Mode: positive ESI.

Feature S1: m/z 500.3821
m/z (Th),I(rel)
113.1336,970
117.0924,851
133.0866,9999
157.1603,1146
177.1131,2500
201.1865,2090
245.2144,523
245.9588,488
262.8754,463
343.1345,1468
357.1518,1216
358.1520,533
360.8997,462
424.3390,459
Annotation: Tentatively CCCCCCCCOCCOCCOCCOCCOCCOCCOCCOCCO (C24H50O9, [M+NH4]+). This scan alone may not settle the call. (p = 0.53). RT = 272 s.
Fragment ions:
  m/z 201.1865 C12H25O2+
  m/z 177.1131 C8H17O4+
  m/z 157.1603 C10H21O+
  m/z 133.0866 C6H13O3+
  m/z 117.0924 C6H13O2+
  m/z 113.1336 C8H17+
Possible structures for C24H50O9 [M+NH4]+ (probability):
  CCCCCCCCOCCOCCOCCOCCOCCOCCOCCOCCO (0.53)
  CCCCCCCCC(O)COCCOCCOCCOCCOCCOCCOCCO (0.03)
  none of these (0.44)

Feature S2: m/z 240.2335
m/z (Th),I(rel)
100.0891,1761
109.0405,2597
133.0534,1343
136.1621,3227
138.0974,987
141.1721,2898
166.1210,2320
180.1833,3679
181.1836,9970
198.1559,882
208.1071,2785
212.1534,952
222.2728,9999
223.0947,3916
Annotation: Best ion formula, uncertain: C15H30NO+. This scan alone may not settle the call. Some main peaks are unassigned, so the spectrum may be mixed. RT = 287 s

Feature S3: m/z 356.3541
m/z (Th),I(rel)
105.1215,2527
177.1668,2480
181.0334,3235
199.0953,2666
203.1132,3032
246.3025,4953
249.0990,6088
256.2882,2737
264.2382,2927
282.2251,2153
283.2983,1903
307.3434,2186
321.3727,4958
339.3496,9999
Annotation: Best ion formula, uncertain: C22H46NO2+. Some main peaks are unassigned, so the spectrum may be mixed. RT = 288 s

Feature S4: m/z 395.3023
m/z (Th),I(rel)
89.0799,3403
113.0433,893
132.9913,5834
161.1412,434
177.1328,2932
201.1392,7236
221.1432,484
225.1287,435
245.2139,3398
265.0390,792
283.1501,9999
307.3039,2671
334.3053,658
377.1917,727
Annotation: Best ion formula, uncertain: C20H43O7+. This scan alone may not settle the call. Some main peaks are unassigned, so the spectrum may be mixed. RT = 288 s

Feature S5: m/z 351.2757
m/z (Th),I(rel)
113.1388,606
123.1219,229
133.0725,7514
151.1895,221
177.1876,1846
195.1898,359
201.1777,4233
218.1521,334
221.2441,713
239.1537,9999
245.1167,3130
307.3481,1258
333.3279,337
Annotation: The ion is C18H39O6+. This scan alone may not settle the call. Some main peaks are unassigned, so the spectrum may be mixed. RT = 290 s

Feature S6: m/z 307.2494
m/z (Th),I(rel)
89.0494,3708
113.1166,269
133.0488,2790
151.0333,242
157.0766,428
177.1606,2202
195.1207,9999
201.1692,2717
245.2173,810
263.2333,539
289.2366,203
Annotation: Best ion formula, uncertain: C16H35O5+. This scan alone may not settle the call. Some main peaks are unassigned, so the spectrum may be mixed. RT = 295 s

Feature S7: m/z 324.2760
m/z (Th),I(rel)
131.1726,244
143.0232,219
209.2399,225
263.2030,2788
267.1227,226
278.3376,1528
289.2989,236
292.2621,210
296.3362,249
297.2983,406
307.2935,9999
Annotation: Best ion formula, uncertain: C16H38NO5+. Another ion of the same compound would help confirm this. Some main peaks are unassigned, so the spectrum may be mixed. RT = 296 s

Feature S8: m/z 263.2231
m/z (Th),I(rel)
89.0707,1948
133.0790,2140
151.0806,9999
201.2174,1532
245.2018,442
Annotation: The ion is C14H31O4+. This scan alone may not settle the call. Some main peaks are unassigned, so the spectrum may be mixed. RT = 305 s

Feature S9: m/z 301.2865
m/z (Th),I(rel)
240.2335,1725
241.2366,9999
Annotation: Best ion formula, uncertain: C17H37N2O2+. Some main peaks are unassigned, so the spectrum may be mixed. RT = 309 s

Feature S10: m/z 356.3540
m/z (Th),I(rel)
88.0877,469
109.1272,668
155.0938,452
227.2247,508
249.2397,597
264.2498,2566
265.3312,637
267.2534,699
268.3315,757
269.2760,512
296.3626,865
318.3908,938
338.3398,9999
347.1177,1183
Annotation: Best ion formula, uncertain: C22H46NO2+. RT = 310 s

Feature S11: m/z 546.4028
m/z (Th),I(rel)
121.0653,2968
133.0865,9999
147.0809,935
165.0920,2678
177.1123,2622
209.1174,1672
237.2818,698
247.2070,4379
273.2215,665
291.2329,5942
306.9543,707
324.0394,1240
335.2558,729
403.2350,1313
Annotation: Tentatively CCCCCCCCCc1ccc(OCCOCCOCCOCCOCCOCCOCCO)cc1 or a related isomer (C29H52O8, [M+NH4]+). (p = 0.51). RT = 311 s.
Fragment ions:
  m/z 403.2350 C20H35O8+
  m/z 291.2329 C19H31O2+
  m/z 247.2070 C17H27O+
  m/z 209.1174 C12H17O3+
  m/z 165.0920 C10H13O2+
  m/z 147.0809 C10H11O+
  m/z 121.0653 C8H9O+
Possible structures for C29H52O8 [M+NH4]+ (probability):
  CCCCCCCCCc1ccc(OCCOCCOCCOCCOCCOCCOCCO)cc1 (0.21)
  CCCCCCC(C)(C)c1ccc(OCCOCCOCCOCCOCCOCCOCCO)cc1 (0.17)
  none of these (0.62)

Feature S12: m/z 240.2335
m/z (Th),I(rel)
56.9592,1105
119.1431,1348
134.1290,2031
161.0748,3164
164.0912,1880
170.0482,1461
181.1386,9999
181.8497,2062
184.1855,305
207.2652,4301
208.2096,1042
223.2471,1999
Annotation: Best ion formula, uncertain: C15H30NO+. This scan alone may not settle the call. Some main peaks are unassigned, so the spectrum may be mixed. RT = 317 s

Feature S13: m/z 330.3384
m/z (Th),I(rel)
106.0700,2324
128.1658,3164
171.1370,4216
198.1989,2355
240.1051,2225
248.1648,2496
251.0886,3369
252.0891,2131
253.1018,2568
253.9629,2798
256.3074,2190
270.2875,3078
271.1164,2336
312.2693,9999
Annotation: Best ion formula, uncertain: C20H44NO2+. This scan alone may not settle the call. Some main peaks are unassigned, so the spectrum may be mixed. RT = 318 s

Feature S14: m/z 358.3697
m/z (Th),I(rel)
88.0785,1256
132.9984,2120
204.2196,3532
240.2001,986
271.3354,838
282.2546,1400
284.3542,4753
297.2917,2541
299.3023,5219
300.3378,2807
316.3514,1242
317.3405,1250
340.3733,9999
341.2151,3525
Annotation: Best ion formula, uncertain: C22H48NO2+. Some main peaks are unassigned, so the spectrum may be mixed. RT = 319 s

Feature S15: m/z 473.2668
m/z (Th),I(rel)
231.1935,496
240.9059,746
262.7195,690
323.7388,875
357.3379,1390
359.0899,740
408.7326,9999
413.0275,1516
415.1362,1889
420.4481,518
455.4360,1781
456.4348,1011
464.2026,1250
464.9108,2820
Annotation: Best ion formula, uncertain: C26H37N2O6+. This scan alone may not settle the call. Some main peaks are unassigned, so the spectrum may be mixed. RT = 321 s

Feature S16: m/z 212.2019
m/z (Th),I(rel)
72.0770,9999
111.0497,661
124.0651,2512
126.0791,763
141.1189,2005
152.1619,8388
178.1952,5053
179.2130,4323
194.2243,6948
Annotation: Best ion formula, uncertain: C13H26NO+. This scan alone may not settle the call. Some main peaks are unassigned, so the spectrum may be mixed. RT = 322 s

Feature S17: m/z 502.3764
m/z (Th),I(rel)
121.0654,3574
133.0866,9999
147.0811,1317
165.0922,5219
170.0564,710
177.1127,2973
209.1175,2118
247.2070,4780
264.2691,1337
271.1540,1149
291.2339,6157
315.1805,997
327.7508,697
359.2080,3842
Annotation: Tentatively CCCCCCCCCc1ccc(OCCOCCOCCOCCOCCOCCO)cc1 or a related isomer (C27H48O7, [M+NH4]+). Class: Benzene and substituted derivatives. (p = 0.51). RT = 326 s.
Fragment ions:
  m/z 359.2080 C18H31O7+
  m/z 264.2691 C18H34N+
  m/z 247.2070 C17H27O+
  m/z 209.1175 C12H17O3+
  m/z 165.0922 C10H13O2+
  m/z 147.0811 C10H11O+
  m/z 121.0654 C8H9O+
Possible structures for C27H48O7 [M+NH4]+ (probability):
  CCCCCCCCCc1ccc(OCCOCCOCCOCCOCCOCCO)cc1 (0.37)
  CCCCCCC(C)(C)c1ccc(OCCOCCOCCOCCOCCOCCO)cc1 (0.29)
  CCC(C)CCC(CC)c1ccc(OCCOCCOCCOCCOCCOCCO)cc1 (0.04)
  none of these (0.30)

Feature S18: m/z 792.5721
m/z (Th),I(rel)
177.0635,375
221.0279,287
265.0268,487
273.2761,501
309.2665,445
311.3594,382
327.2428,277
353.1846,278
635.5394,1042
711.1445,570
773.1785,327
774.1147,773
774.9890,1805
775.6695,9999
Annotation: The ion is C38H82NO15+. This scan alone may not settle the call. Some main peaks are unassigned, so the spectrum may be mixed. RT = 329 s

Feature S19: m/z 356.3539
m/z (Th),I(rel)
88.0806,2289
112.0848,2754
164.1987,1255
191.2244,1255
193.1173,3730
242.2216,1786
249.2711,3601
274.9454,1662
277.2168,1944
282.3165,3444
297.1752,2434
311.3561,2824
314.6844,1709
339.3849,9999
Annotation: Best ion formula, uncertain: C22H46NO2+. Some main peaks are unassigned, so the spectrum may be mixed. RT = 331 s

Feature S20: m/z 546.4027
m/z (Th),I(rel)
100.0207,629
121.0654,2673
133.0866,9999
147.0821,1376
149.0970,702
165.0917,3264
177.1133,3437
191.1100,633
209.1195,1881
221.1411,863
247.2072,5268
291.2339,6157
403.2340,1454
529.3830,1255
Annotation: Tentatively CCCCCCCCCc1ccc(OCCOCCOCCOCCOCCOCCOCCO)cc1 or a related isomer (C29H52O8, [M+NH4]+). (p = 0.51). RT = 331 s.
Fragment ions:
  m/z 403.2340 C20H35O8+
  m/z 291.2339 C19H31O2+
  m/z 247.2072 C17H27O+
  m/z 165.0917 C10H13O2+
  m/z 149.0970 C10H13O+
  m/z 147.0821 C10H11O+
  m/z 121.0654 C8H9O+
Possible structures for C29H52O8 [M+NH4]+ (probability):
  CCCCCCCCCc1ccc(OCCOCCOCCOCCOCCOCCOCCO)cc1 (0.21)
  CCCCCCC(C)(C)c1ccc(OCCOCCOCCOCCOCCOCCOCCO)cc1 (0.17)
  none of these (0.62)

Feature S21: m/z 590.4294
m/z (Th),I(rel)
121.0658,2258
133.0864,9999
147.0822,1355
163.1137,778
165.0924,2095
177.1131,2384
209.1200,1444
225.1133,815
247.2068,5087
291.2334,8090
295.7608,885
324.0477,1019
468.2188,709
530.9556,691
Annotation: Tentatively CCCCCCCCCc1ccc(OCCOCCOCCOCCOCCOCCOCCOCCO)cc1 or a related isomer (C31H56O9, [M+NH4]+). (p = 0.52). RT = 337 s.
Fragment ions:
  m/z 291.2334 C19H31O2+
  m/z 247.2068 C17H27O+
  m/z 225.1133 C12H17O4+
  m/z 209.1200 C15H15N+•
  m/z 165.0924 C10H13O2+
  m/z 121.0658 C8H9O+
Possible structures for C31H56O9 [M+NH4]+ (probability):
  CCCCCCCCCc1ccc(OCCOCCOCCOCCOCCOCCOCCOCCO)cc1 (0.29)
  CCC(C)CCC(CC)c1ccc(OCCOCCOCCOCCOCCOCCOCCOCCO)cc1 (0.04)
  CCCCCCC(C)(C)c1ccc(OCCOCCOCCOCCOCCOCCOCCOCCO)cc1 (0.04)
  CCCCC(CCCC)c1ccc(OCCOCCOCCOCCOCCOCCOCCOCCO)cc1 (0.03)
  none of these (0.60)

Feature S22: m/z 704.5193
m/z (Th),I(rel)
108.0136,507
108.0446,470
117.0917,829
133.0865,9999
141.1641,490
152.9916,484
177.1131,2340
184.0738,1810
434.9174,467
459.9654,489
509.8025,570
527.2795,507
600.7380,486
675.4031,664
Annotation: Tentatively CCCCCCCCCCOCCOCCOCCOCCOCCOCCOCCOCCOCCOCCOCCOCCO or a related isomer (C34H70O13, [M+NH4]+). Class: Organooxygen compounds. (p = 0.52). RT = 337 s.
Fragment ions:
  m/z 184.0738 C9H12O4+•
  m/z 177.1131 C8H17O4+
  m/z 141.1641 C10H21+
  m/z 133.0865 C6H13O3+
  m/z 117.0917 C6H13O2+
Possible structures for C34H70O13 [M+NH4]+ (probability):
  CCCCCCCCCCOCCOCCOCCOCCOCCOCCOCCOCCOCCOCCOCCOCCO (0.52)
  none of these (0.48)

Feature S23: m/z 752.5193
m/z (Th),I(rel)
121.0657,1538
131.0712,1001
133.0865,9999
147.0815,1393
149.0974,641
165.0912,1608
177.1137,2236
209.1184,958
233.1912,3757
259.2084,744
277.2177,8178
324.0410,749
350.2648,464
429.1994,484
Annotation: Tentatively CC(C)(C)CC(C)(C)c1ccc(OCCOCCOCCOCCOCCOCCOCCOCCOCCOCCOCCOCCO)cc1 or a related isomer (C38H70O13, [M+NH4]+). (p = 0.51). RT = 338 s.
Fragment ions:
  m/z 429.1994 C17H33O12+
  m/z 277.2177 C18H29O2+
  m/z 233.1912 C16H25O+
  m/z 209.1184 C12H17O3+
  m/z 177.1137 C8H17O4+
  m/z 165.0912 C10H13O2+
  m/z 149.0974 C10H13O+
  m/z 147.0815 C10H11O+
  m/z 133.0865 C6H13O3+
  m/z 131.0712 C6H11O3+
  m/z 121.0657 C8H9O+
Possible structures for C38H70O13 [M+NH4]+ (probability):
  CC(C)(C)CC(C)(C)c1ccc(OCCOCCOCCOCCOCCOCCOCCOCCOCCOCCOCCOCCO)cc1 (0.42)
  CCCCCCCCc1ccc(OCCOCCOCCOCCOCCOCCOCCOCCOCCOCCOCCOCCO)cc1 (0.17)
  none of these (0.41)

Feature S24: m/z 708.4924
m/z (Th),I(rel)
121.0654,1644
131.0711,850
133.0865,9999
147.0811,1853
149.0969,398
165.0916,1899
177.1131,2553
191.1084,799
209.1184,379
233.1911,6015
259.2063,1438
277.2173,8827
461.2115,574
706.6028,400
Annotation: Ion C36H70NO12+, likely [M+NH4]+ of C36H66O12; structure open. (p = 0.88). RT = 342 s.
Fragment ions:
  m/z 277.2173 C18H29O2+
  m/z 259.2063 C18H27O+
  m/z 233.1911 C16H25O+
  m/z 191.1084 C12H15O2+
  m/z 177.1131 C8H17O4+
  m/z 165.0916 C10H13O2+
  m/z 147.0811 C10H11O+
  m/z 133.0865 C6H13O3+
  m/z 131.0711 C6H11O3+
  m/z 121.0654 C8H9O+
Possible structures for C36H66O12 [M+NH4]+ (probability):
  Octoxynol-11, CC(C)(C)CC(C)(C)c1ccc(OCCOCCOCCOCCOCCOCCOCCOCCOCCOCCOCCO)cc1 (0.44)
  CCCCCCCCc1ccc(OCCOCCOCCOCCOCCOCCOCCOCCOCCOCCOCCO)cc1 (0.20)
  none of these (0.36)

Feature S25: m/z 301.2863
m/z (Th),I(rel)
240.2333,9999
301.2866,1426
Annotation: Ion C17H37N2O2+, likely [M+H]+ of C17H36N2O2; structure open. This scan alone may not settle the call. (p = 0.81). RT = 345 s.
Fragment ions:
  m/z 301.2866 C17H37N2O2+ precursor
  m/z 240.2333 C15H30NO+ loss of C2H7NO
Possible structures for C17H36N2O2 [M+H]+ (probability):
  lauramidopropyl dimethylamine oxide, CCCCCCCCCCCC(=O)NCCC[N+](C)(C)[O-] (0.42)
  N-[2-(2-hydroxyethylamino)ethyl]tridecanamide, CCCCCCCCCCCCC(=O)NCCNCCO (0.04)
  N-[3-(2-hydroxyethylamino)propyl]dodecanamide, CCCCCCCCCCCC(=O)NCCCNCCO (0.04)
  none of these (0.50)

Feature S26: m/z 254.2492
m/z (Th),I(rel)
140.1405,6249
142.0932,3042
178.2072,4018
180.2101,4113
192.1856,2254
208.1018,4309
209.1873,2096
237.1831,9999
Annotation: Best ion formula, uncertain: C16H32NO+. This scan alone may not settle the call. Some main peaks are unassigned, so the spectrum may be mixed. RT = 347 s

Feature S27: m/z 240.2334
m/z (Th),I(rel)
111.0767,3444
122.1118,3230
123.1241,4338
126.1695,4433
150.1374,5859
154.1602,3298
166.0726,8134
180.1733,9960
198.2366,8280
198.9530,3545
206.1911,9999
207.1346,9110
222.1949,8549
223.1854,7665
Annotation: Best ion formula, uncertain: C15H30NO+. This scan alone may not settle the call. Some main peaks are unassigned, so the spectrum may be mixed. RT = 349 s

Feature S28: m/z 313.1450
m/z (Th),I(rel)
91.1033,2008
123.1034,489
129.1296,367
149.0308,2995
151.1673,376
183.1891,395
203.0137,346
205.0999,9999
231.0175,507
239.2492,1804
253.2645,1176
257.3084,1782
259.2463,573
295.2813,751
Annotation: Best ion formula, uncertain: C19H21O4+. This scan alone may not settle the call. RT = 350 s

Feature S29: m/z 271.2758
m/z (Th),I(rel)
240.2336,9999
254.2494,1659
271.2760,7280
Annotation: Tentatively N-[3-(methylamino)propyl]dodecanamide, CCCCCCCCCCCC(=O)NCCCNC or a related isomer (C16H34N2O, [M+H]+). (p = 0.67). RT = 352 s.
Fragment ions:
  m/z 271.2760 C16H35N2O+ precursor
  m/z 254.2494 C16H32NO+ loss of NH3
  m/z 240.2336 C15H30NO+ loss of CH5N
Possible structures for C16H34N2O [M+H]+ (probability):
  N-[3-(methylamino)propyl]dodecanamide, CCCCCCCCCCCC(=O)NCCCNC (0.67)
  none of these (0.33)

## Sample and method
Species: Homo sapiens
Acquired on: LTQ Orbitrap Velos
Run details: treatment: viral protein orf6 plasmid; strain: HEK293T; material: cells; time: 48 h
Dataset: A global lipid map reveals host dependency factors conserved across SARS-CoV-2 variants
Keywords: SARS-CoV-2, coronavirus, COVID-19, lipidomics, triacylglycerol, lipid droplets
